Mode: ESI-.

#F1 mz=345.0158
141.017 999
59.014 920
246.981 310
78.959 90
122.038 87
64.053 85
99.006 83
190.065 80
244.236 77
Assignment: Reads as salt cluster ion (C8H13O9Na4-). (p = 0.91) The spectrum may be mixed. Observed at 7.6 min. CE 35.

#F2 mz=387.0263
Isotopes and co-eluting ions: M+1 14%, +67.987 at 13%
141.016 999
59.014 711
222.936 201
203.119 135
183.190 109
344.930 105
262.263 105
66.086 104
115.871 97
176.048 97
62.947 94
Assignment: Reads as salt cluster ion (C10H15O10Na4-). (p = 0.85). Observed at 7.6 min. CE 35.

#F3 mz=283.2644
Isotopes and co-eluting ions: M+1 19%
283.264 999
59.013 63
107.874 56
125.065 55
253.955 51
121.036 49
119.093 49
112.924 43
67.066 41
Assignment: The ion is C18H35O2-. Observed at 7.6 min. CE 35.

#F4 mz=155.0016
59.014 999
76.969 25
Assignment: Best ion formula, uncertain: C3H7O5S-. This spectrum alone may not be enough to confirm it. (p = 0.78). Observed at 7.6 min. CE 35.
Candidates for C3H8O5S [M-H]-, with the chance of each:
LLQ, O=S(=O)(O)CC(O)CO (45%)
2,2-dihydroxypropane-1-sulfonic acid, CC(O)(O)CS(=O)(=O)O (3%)
none of these (52%)

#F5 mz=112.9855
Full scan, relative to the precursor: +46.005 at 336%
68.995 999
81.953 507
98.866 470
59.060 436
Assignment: Mass differences fit CO2 to 68.995. Best ion formula, uncertain: C2F3O2-. A better scan would help confirm this. Much of the strong signal is not assigned to this ion. Observed at 7.6 min. CE 35.

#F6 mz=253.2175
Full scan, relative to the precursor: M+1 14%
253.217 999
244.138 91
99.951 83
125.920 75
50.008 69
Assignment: Best ion formula, uncertain: C16H29O2-. Observed at 7.6 min. CE 35.

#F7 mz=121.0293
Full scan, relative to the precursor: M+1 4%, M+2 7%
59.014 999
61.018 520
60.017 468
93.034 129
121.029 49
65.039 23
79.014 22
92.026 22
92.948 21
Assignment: Mass differences fit CO to 93.034. Likely formula C7H6O2 ([M-H]-, ion C7H5O2-). Observed at 7.6 min. CE 35.

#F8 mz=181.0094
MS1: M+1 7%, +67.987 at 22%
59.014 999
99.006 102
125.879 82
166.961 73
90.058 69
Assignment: Reads as salt cluster ion (C4H7O5Na2-). A better scan would help confirm this. (p = 0.95). Observed at 7.6 min. CE 35.

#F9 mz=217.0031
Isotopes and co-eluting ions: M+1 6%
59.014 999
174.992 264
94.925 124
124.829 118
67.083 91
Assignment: Mass differences fit C2H2O to 174.992. Candidate ion formulas, none certain: C4H11O6P2- (60% of fragment height). Observed at 7.6 min. CE 35.

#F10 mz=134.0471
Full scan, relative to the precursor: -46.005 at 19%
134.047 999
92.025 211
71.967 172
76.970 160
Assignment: Best ion formula, uncertain: C5H4N5-. Observed at 7.6 min. CE 35.

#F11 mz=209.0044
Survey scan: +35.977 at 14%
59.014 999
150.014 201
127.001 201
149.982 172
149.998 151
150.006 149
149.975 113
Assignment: Reads as salt cluster ion (C5H7O6Na2-). (p = 0.95). Observed at 7.6 min. CE 35.

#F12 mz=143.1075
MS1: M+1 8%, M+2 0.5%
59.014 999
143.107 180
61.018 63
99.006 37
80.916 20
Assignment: Likely formula C8H16O2 ([M-H]-, ion C8H15O2-). (p = 0.85). Observed at 7.6 min. CE 35.
Candidates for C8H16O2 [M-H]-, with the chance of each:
octanoate, CCCCCCCC(=O)O (27%)
Hexyl acetate, CCCCCCOC(C)=O (6%)
none of these (67%)

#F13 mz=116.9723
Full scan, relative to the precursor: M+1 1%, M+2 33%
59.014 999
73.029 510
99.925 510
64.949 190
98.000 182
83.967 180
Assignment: No annotation. Observed at 7.6 min. CE 35.

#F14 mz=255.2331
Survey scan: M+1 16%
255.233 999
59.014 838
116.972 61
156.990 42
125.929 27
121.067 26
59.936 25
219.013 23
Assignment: Likely formula C16H32O2 ([M-H]-, ion C16H31O2-). A better scan would help confirm this. (p = 0.79). Observed at 7.6 min. CE 35.
Candidates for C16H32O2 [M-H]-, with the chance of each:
Tetradecyl acetate, CCCCCCCCCCCCCCOC(C)=O (9%)
tetradecan-2-yl acetate, CCCCCCCCCCCCC(C)OC(C)=O (3%)
none of these (88%)

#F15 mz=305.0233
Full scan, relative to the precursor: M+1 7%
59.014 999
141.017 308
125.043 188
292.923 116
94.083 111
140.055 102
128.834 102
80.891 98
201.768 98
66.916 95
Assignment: Reads as salt cluster ion (C8H12O8Na3-). A better scan would help confirm this. (p = 0.95). Observed at 7.6 min. CE 35.

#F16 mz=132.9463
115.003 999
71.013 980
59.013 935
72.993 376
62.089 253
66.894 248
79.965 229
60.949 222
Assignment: Unassigned. The spectrum may be mixed. Observed at 7.6 min. CE 35.

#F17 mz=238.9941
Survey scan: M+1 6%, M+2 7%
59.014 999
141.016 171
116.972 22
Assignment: Mass differences fit H3PO4 to 141.016. Reads as salt cluster ion (C4H9O8PNa-). (p = 0.97). Observed at 7.6 min. CE 35.

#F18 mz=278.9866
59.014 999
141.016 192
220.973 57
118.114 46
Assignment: Reads as salt cluster ion (C4H10O9PNa2-). A better scan would help confirm this. (p = 0.95) The spectrum may be mixed. Observed at 7.6 min. CE 35.

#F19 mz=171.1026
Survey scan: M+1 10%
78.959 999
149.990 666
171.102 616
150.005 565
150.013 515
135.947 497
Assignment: Best ion formula, uncertain: C9H15O3-. A better scan would help confirm this. Much of the strong signal is not assigned to this ion. Observed at 7.6 min. CE 35.

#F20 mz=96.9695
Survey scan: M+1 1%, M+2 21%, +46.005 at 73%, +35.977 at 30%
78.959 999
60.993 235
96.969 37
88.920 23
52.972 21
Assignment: Reads as inorganic or metal-containing ion. (p = 0.65). Observed at 7.7 min. CE 35.

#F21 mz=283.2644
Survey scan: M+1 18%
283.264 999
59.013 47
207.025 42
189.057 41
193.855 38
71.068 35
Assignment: Best ion formula, uncertain: C18H35O2-. Observed at 7.7 min. CE 35.

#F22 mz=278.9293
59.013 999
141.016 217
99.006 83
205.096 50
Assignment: Reads as salt cluster ion (C4H6O8ClNaK-). (p = 0.97) The spectrum may be mixed. Observed at 7.7 min. CE 35.

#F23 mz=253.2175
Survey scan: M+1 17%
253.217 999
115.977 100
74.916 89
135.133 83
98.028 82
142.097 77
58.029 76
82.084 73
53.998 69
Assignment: Best ion formula, uncertain: C16H29O2-. Observed at 7.7 min. CE 35.

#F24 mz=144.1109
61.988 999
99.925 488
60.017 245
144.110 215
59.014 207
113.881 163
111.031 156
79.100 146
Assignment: Best ion formula, uncertain: C8H15O2-. What was isolated is the M+1 isotope of that ion. The spectrum may be mixed. Observed at 7.7 min. CE 35.

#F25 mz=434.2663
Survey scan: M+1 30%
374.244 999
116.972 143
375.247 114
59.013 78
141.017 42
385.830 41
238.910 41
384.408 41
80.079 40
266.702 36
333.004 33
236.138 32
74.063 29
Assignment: Mass differences fit C2H4O2 to 374.244. Best ion formula, uncertain: C23H36N3O5-. This spectrum alone may not be enough to confirm it. (p = 0.66). Observed at 7.7 min. CE 35.
Candidates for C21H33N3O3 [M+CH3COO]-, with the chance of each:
CC(C)(C)C(=O)Nc1cc(NC(=O)C(C)(C)C)cc(NC(=O)C(C)(C)C)c1 (31%)
none of these (69%)

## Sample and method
Source: Vibrio cholerae
Instrument: Thermo Fusion Orbitrap
Genotype: wild type
Method: hilic neg
Material: bacterial cells
Strain: N16961 background
Sample: sample source: Bacterial origin
Data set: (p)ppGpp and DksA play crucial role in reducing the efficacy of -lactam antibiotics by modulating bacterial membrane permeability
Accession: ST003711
